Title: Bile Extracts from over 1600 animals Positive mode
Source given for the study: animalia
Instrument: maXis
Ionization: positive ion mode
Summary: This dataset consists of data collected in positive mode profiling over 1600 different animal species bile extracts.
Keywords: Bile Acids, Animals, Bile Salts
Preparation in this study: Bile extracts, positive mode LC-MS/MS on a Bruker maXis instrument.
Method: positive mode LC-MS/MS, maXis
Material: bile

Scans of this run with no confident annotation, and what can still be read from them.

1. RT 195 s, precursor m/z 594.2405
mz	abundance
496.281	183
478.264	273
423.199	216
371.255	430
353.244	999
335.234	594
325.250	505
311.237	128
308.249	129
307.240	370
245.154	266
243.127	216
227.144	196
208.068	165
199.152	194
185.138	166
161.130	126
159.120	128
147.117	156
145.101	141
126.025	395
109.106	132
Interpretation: Ion formula probably C26H44NO10S2+. Likely class: Steroids and steroid derivatives. Estimated probability 0.56.
Structure candidates for C26H43NO10S2 [M+H]+, most likely first: 34% Taurocholenate sulfate, CC(C=CC(=O)NCCS(=O)(=O)O)C1CCC2C3C(O)CC4CC(OS(=O)(=O)O)CCC4(C)C3CC(O)C12C; 66% something else
Annotated peaks: 145.101 C11H13+; 147.117 C11H15+; 159.120 C9H19S+; 199.152 C12H23S+; 307.240 C23H31+; 325.250 C23H33O+; 335.234 C24H31O+; 353.244 C24H33O2+; 371.255 C24H35O3+

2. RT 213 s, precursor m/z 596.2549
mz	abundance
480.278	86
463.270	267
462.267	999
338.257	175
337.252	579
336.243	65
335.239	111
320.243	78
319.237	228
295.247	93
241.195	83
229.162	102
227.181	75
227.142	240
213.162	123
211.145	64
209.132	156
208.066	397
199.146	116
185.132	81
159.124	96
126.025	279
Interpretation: [M+H]+ of C26H45NO10S2; a weak lead is 3-Sulfocholyltaurine, CC(CCC(=O)NCCS(=O)(=O)O)C1CCC2C3C(O)CC4CC(OS(=O)(=O)O)CCC4(C)C3CC(O)C12C or something close to it. Likely class: Steroids and steroid derivatives. Estimated probability 0.52.
Structure candidates for C26H45NO10S2 [M+H]+, most likely first: 40% 3-Sulfocholyltaurine, CC(CCC(=O)NCCS(=O)(=O)O)C1CCC2C3C(O)CC4CC(OS(=O)(=O)O)CCC4(C)C3CC(O)C12C; 13% CC(CCC(=O)NCCS(=O)(=O)O)C1CCC2C3C(OS(=O)(=O)O)CC4CC(O)CCC4(C)C3CC(O)C12C; 6% CC(CCC(=O)NCCS(=O)(=O)O)C1CCC2C3C(OS(=O)(=O)O)C(O)C4CC(O)CCC4(C)C3CCC12C; 41% something else
Annotated peaks: 185.132 C14H17+; 209.132 C16H17+; 213.162 C16H21+; 227.142 C16H19O+; 229.162 C13H25OS+; 241.195 C18H25+; 295.247 C19H35S+

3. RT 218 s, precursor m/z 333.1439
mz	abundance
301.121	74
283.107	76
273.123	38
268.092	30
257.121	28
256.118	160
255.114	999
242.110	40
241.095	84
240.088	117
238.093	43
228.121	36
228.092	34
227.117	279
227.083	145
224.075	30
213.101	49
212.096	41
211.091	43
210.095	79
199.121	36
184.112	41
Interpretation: C17H21N2O5+; most likely C17H20N2O5 as [M+H]+. No structure assigned. Estimated probability 0.88.
Annotated peaks: 184.112 C13H14N+; 213.101 C13H13N2O+; 227.117 C14H15N2O+; 241.095 C14H13N2O2+ loss of C3H8O3; 255.114 C15H15N2O2+ loss of C2H6O3; 283.107 C16H15N2O3+ loss of CH6O2

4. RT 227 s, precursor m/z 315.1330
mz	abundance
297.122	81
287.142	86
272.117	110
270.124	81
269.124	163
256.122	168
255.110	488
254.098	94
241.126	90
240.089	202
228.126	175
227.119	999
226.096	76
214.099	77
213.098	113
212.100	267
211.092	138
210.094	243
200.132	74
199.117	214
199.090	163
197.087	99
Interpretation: C17H19N2O4+; most likely C17H18N2O4 as [M+H]+. No structure assigned. Estimated probability 0.87.
Annotated peaks: 227.119 C14H15N2O+ loss of C3H4O3; 255.110 C15H15N2O2+ loss of C2H4O2; 297.122 C17H17N2O3+ loss of H2O

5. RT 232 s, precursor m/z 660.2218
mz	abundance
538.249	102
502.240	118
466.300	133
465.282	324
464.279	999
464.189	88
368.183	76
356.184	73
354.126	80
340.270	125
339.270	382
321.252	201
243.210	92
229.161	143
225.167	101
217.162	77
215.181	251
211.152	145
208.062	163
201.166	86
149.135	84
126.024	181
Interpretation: C26H46NO12S3+; most likely C26H45NO12S3 as [M+H]+. No structure assigned. Likely class: Steroids and steroid derivatives. Estimated probability 0.86.
Structure candidates for C26H45NO12S3 [M+H]+, most likely first: 13% CC(CCC(=O)NCCS(=O)(=O)O)C1CCC2C3CCC4CC(OS(=O)(=O)O)CCC4(C)C3CC(OS(=O)(=O)O)C12C (in silico); 87% something else
Annotated peaks: 201.166 C12H25S+; 211.152 C13H23S+; 217.162 C12H25OS+; 225.167 C14H25S+; 229.161 C13H25OS+; 243.210 C18H27+; 356.184 C21H26NO4+; 464.189 C24H34NO4S2+; 538.249 C24H44NO8S2+

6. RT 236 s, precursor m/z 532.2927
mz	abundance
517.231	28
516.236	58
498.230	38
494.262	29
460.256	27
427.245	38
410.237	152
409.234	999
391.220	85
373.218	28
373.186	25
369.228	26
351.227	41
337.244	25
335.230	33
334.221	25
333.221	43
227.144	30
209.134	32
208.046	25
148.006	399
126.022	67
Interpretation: Ion formula probably C26H46NO8S+. This scan alone may not settle the call. Some main peaks are unassigned, so the spectrum may be mixed.

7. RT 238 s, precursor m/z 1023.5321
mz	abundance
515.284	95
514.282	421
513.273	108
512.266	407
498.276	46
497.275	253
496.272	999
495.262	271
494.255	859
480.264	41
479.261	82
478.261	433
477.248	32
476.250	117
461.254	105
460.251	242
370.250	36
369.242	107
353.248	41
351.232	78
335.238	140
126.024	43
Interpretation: Ion formula probably C52H83N2O14S2+. Likely class: Steroids and steroid derivatives. This ion alone may not settle the call. Estimated probability 0.85.

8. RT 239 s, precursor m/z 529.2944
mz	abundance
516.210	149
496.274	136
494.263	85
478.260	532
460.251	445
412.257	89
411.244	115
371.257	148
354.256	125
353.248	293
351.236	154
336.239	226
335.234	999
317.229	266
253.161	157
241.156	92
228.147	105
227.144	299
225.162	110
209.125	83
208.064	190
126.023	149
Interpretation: Ion formula probably C26H45N2O7S+. This ion alone may not settle the call. Estimated probability 0.80.
Annotated peaks: 126.023 C2H8NO3S+; 208.064 C7H14NO4S+; 225.162 C17H21+; 241.156 C12H21N2O3+; 253.161 C15H25OS+

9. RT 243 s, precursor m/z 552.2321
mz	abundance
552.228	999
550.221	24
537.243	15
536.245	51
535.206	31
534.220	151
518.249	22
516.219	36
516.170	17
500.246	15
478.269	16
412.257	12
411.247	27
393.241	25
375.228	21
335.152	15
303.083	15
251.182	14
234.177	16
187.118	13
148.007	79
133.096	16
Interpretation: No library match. Formula: undetermined. Losses from the precursor: NH3 to 535.206, H2O to 534.220, H2S to 518.249. Low-mass fragments fit 133.096 C5H13N2O2+.

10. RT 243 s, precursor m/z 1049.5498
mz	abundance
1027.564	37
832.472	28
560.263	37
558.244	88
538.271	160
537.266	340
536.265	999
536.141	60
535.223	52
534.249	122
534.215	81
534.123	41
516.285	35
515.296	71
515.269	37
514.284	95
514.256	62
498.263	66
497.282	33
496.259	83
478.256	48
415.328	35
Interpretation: Composition C52H86N2NaO14S2+; not identified further. This scan alone may not settle the call. Some main peaks are unassigned, so the spectrum may be mixed.

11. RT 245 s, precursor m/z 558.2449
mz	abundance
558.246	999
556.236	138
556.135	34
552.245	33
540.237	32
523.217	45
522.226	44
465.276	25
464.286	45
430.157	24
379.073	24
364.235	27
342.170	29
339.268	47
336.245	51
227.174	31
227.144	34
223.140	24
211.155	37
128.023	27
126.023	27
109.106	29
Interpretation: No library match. Formula: undetermined. Losses from the precursor: H2O to 540.237, 2 H2O to 522.226.

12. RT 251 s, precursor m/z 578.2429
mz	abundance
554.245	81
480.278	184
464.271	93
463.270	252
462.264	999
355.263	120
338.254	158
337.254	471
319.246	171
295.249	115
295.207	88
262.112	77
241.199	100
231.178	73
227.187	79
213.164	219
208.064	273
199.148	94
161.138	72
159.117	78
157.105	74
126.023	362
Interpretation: [M+H-H2O]+ of C26H45NO10S2; a weak lead is 3-Sulfocholyltaurine, CC(CCC(=O)NCCS(=O)(=O)O)C1CCC2C3C(O)CC4CC(OS(=O)(=O)O)CCC4(C)C3CC(O)C12C or something close to it. Likely class: Steroids and steroid derivatives. Estimated probability 0.51.
Structure candidates, most likely first: 21% 3-Sulfocholyltaurine, CC(CCC(=O)NCCS(=O)(=O)O)C1CCC2C3C(O)CC4CC(OS(=O)(=O)O)CCC4(C)C3CC(O)C12C as [M+H-H2O]+; 6% CC(CCC(=O)NCCS(=O)(=O)O)C1CCC2C3C(O)C=C4CC(OS(=O)(=O)O)CCC4(C)C3CCC12C as [M+H]+; 5% CC(CCC(=O)NCCS(=O)(=O)O)C1CCC2C3C(OS(=O)(=O)O)CC4CC(O)CCC4(C)C3CC(O)C12C as [M+H-H2O]+; 68% something else
Annotated peaks: 126.023 C2H8NO3S+; 157.105 C9H17S+; 159.117 C12H15+; 199.148 C15H19+; 208.064 C7H14NO4S+; 213.164 C16H21+; 231.178 C13H27OS+; 241.199 C15H29S+; 262.112 C11H20NO4S+; 480.278 C26H42NO5S+ loss of H2O4S

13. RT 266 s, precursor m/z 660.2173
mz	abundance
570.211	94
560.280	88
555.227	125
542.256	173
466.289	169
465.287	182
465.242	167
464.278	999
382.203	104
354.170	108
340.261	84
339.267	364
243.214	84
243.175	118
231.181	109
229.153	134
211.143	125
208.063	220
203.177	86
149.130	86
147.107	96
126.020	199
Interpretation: C26H46NO12S3+; most likely C26H45NO12S3 as [M+H]+. No structure assigned. Likely class: Steroids and steroid derivatives. Estimated probability 0.82.
Structure candidates for C26H45NO12S3 [M+H]+, most likely first: 10% CC(CCC(=O)NCCS(=O)(=O)O)C1CCC2C3CCC4CC(OS(=O)(=O)O)CCC4(C)C3CC(OS(=O)(=O)O)C12C (in silico); 4% CC(CCC(=O)NCCS(=O)(=O)O)C1CCC2C3CCC4CC(OS(=O)(=O)O)C(OS(=O)(=O)O)CC4(C)C3CCC12C; 3% CC(CCC(=O)NCCS(=O)(=O)O)C1CCC2C3C(OS(=O)(=O)O)CC4CC(OS(=O)(=O)O)CCC4(C)C3CCC12C (in silico); 83% something else
Annotated peaks: 126.020 C2H8NO3S+; 208.063 C7H14NO4S+; 243.175 C17H23O+; 243.214 C15H31S+; 339.267 C24H35O+; 340.261 C23H34NO+; 382.203 C20H32NO4S+; 465.287 C23H45O7S+; 555.227 C24H43O10S2+

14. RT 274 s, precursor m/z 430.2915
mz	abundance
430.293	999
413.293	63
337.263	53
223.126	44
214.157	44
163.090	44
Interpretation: Ion formula probably C26H40NO4+. This scan alone may not settle the call. Estimated probability 0.74.
Annotated peaks: 214.157 C15H20N+; 430.293 C26H40NO4+ precursor

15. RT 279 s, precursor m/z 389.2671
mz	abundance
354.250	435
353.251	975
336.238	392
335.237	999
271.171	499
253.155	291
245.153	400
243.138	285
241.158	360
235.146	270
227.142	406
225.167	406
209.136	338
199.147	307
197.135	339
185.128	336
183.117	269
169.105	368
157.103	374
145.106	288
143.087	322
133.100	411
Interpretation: Composition C24H37O4+; not identified further.
